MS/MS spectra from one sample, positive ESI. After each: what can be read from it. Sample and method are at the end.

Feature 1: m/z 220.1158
90.0551:999[C3H8NO2+ (C6H10O3 lost)] 114.0551:135[C5H8NO2+ (C4H10O3 lost)] 116.0343:169[C4H6NO3+ (C5H12O2 lost)] 124.0758:139[C7H10NO+ (C2H8O4 lost)] 131.0816:279 154.0976:247 167.0816:202 184.0963:244[C9H14NO3+ (2 H2O lost)] 202.1057:341 220.1180:395[C9H18NO5+ (precursor)]
Result: Tentatively pantothenic acid, CC(C)(CO)C(O)C(=O)NCCC(=O)O or a related isomer (C9H17NO5, [M+H]+). Elutes at 36 s.

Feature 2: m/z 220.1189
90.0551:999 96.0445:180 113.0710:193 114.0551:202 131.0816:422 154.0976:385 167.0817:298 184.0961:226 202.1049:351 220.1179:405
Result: Tentatively pantothenic acid, CC(C)(CO)C(O)C(=O)NCCC(=O)O (C9H17NO5, [M+H]+). Elutes at 34 s.

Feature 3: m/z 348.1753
86.0966:999[C5H12N+] 136.0620:576 148.0606:193[C5H10NO4+] 173.1288:546[C8H17N2O2+ (C6H9NO5 lost)] 187.1443:233[C9H19N2O2+ (C5H7NO5 lost)] 201.1236:652[C9H17N2O3+ (C5H9NO4 lost)] 215.1396:137[C10H19N2O3+ (C4H7NO4 lost)] 217.0823:153[C8H13N2O5+ (C6H13NO2 lost)] 229.1188:130[C10H17N2O4+ (C4H9NO3 lost)] 235.0929:329[C8H15N2O6+ (C6H11NO lost)]
Result: Ion C14H26N3O7+, likely [M+H]+ of C14H25N3O7; structure open. Elutes at 33 s.
Structure candidates for C14H25N3O7 [M+H]+, most likely first: Leu-Ser-Glu, CC(C)CC(N)C(=O)NC(CO)C(=O)NC(CCC(=O)O)C(=O)O 17%; not listed 83%

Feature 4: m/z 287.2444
100.0758:999[C5H10NO+ (C9H21N3O lost)] 110.0715:40[C5H8N3+ (C9H23NO2 lost)] 171.1494:972[C9H19N2O+ (C5H12N2O lost)] 269.2339:62[C14H29N4O+ (H2O lost)] 287.2446:257[C14H31N4O2+ (precursor)]
Result: [M+H]+ of C14H30N4O2, probably N1,N12-Diacetylspermine, CC(=O)NCCCNCCCCNCCCNC(C)=O. Elutes at 33 s.
Structure candidates for C14H30N4O2 [M+H]+, most likely first: N1,N12-Diacetylspermine, CC(=O)NCCCNCCCCNCCCNC(C)=O 72%; not listed 28%

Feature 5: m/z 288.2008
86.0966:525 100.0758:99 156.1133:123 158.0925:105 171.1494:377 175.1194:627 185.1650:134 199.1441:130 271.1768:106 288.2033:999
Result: Ion formula probably C14H27N2O4+. The selected precursor is its M+1 isotope peak. Elutes at 34 s.

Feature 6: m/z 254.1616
167.1181:84[C9H15N2O+ (C2H5N3O lost)] 194.1291:174[C10H16N3O+ (CH4N2O lost)] 195.1131:959[C10H15N2O2+ (CH5N3 lost)] 237.1355:58[C11H17N4O2+ (NH3 lost)] 254.1616:999[C11H20N5O2+ (precursor)]
Result: Tentatively Verpacamide A, NC(N)=NCCCC1NC(=O)C2CCCN2C1=O or a related isomer (C11H19N5O2, [M+H]+). Elutes at 37 s.
Structure candidates for C11H19N5O2 [M+H]+, most likely first: Verpacamide A, NC(N)=NCCCC1NC(=O)C2CCCN2C1=O 60%; not listed 40%

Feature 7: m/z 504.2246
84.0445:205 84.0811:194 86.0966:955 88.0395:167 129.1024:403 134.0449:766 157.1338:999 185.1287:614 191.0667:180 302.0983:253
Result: Low-mass fragments fit 157.1338 C8H17N2O+, 129.1024 C6H13N2O+, 88.0395 C3H6NO2+, 86.0966 C5H12N+, 84.0811 C5H10N+, 84.0445 C4H6NO+. Commonly read as 86.0966 (leucine or isoleucine immonium), 84.0811 (lysine or pipecolate immonium), 84.0445 (glutamate or glutamine fragment), though other structures fit. Elutes at 36 s.

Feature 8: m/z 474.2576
86.0966:999[C5H12N+] 129.1021:362[C6H13N2O+] 147.0766:252[C5H11N2O3+] 185.1650:758[C10H21N2O+] 213.1603:363[C11H21N2O2+] 227.0665:422[C9H11N2O5+] 229.1183:255[C10H17N2O4+] 244.0930:641[C9H14N3O5+] 245.0766:280[C9H13N2O6+] 262.1038:638[C9H16N3O6+]
Result: Ion C20H36N5O8+, likely [M+H]+ of C20H35N5O8; structure open. This scan alone may not settle the call. Elutes at 36 s.

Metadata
Species: Bacillus subtilis
Acquired on: Q Exactive
Study: Bacillus-Fungus interaction IV
